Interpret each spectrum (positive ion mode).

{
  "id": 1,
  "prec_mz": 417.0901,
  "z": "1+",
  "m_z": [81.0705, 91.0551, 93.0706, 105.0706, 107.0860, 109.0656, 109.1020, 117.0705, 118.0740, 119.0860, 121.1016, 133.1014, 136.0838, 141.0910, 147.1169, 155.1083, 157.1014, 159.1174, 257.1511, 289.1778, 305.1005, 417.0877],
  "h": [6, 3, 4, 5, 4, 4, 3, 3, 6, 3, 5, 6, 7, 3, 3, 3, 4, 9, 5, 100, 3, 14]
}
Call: By mass alone: 159.1174 C12H15+, 133.1014 C10H13+, 121.1016 C9H13+, 81.0705 C6H9+. Formula: undetermined. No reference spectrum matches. RT = 6.2 min

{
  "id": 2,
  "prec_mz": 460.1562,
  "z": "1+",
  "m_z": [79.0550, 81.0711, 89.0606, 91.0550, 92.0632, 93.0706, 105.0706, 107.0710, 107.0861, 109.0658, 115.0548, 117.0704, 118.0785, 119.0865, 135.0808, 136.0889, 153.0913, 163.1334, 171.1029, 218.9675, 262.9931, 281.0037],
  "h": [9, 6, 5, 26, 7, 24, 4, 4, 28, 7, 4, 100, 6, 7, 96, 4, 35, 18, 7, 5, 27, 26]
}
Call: By mass alone: 171.1029 C9H15O3+, 163.1334 C8H19O3+, 135.0808 C9H11O+, 119.0865 C9H11+, 117.0704 C9H9+, 109.0658 C7H9O+, 107.0861 C8H11+, 93.0706 C7H9+, 91.0550 C7H7+, 89.0606 C4H9O2+, 79.0550 C6H7+. Formula: undetermined. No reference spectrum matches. RT = 6.2 min

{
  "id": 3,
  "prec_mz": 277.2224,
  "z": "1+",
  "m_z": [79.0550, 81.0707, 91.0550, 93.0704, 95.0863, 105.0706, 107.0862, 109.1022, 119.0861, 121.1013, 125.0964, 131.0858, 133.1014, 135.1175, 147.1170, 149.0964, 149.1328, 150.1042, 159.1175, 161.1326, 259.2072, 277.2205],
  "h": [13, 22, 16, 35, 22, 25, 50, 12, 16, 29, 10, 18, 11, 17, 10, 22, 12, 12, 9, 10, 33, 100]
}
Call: Formula: undetermined. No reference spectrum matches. RT = 6.2 min

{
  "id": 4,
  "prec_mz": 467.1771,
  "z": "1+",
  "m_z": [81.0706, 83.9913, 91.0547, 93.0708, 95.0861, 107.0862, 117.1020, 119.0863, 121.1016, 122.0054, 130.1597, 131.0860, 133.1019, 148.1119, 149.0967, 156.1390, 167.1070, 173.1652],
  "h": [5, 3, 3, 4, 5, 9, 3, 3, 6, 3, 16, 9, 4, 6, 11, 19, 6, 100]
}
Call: By mass alone: 156.1390 C9H18NO+, 149.0967 C10H13O+, 131.0860 C10H11+, 130.1597 C8H20N+, 121.1016 C9H13+, 107.0862 C8H11+, 95.0861 C7H11+. Formula: undetermined. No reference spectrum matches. RT = 6.2 min

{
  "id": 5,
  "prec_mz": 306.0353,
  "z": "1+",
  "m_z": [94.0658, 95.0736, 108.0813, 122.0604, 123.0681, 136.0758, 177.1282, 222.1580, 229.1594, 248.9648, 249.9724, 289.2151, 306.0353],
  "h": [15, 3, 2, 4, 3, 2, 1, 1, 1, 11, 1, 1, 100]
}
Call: Candidate ion formulas, none certain: C15H13ClNO2S+ (score 0.65, explains 78%); C8H14NNaO8P+ (score 0.20, explains 83%). The first would be C15H12ClNO2S as [M+H]+. Under C15H13ClNO2S+: fragments: 136.0758 C8H10NO+, 122.0604 C7H8NO+, 108.0813 C7H10N+, 94.0658 C6H8N+. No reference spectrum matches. RT = 6.3 min

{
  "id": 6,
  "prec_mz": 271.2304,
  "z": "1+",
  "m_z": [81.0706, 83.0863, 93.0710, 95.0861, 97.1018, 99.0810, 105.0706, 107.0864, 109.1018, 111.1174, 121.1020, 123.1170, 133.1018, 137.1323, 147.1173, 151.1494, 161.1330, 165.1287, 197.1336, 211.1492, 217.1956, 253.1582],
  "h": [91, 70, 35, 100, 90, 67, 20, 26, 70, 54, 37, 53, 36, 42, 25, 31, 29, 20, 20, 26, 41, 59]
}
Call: Formula: undetermined. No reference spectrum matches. RT = 6.3 min

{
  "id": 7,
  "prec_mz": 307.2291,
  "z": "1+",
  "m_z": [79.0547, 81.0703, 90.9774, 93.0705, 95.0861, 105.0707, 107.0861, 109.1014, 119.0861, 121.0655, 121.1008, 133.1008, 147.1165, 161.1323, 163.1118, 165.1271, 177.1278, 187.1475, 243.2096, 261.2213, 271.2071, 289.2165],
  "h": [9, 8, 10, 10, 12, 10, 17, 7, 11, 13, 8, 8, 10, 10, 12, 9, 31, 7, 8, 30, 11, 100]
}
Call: By mass alone: 121.0655 C8H9O+, 119.0861 C9H11+, 107.0861 C8H11+, 105.0707 C8H9+, 95.0861 C7H11+, 93.0705 C7H9+, 81.0703 C6H9+, 79.0547 C6H7+. Formula: undetermined. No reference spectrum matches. RT = 6.3 min

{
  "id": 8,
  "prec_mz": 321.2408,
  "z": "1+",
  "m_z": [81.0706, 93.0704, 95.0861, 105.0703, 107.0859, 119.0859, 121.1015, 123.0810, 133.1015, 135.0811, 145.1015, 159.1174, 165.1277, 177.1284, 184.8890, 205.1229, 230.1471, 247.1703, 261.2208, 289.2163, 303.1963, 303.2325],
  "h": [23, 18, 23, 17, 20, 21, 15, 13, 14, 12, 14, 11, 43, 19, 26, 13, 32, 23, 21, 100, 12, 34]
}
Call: C20H33O3+; most likely C20H32O3 as [M+H]+. No structure assigned. (p = 0.85). RT = 6.3 min.
Assigned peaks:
  81.0706 C6H9+
  93.0704 C7H9+
  95.0861 C7H11+
  105.0703 C8H9+
  107.0859 C8H11+
  119.0859 C9H11+
  121.1015 C9H13+
  123.0810 C8H11O+
  133.1015 C10H13+
  135.0811 C9H11O+
  145.1015 C11H13+
  159.1174 C12H15+
  165.1277 C11H17O+
  177.1284 C12H17O+
  205.1229 C13H17O2+
  247.1703 C16H23O2+ loss of C4H10O
  289.2163 C19H29O2+ loss of CH4O
  303.2325 C20H31O2+ loss of H2O

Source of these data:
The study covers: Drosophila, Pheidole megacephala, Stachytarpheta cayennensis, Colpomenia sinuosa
Instrument: Q Exactive
This injection: material: seawater dissolved organic matter; extract: methanol (100%); latitude and longitude as deposited: 21.64 N, 158.07 W; method: C18 reverse phase, positive mode, Q Exactive
Dataset: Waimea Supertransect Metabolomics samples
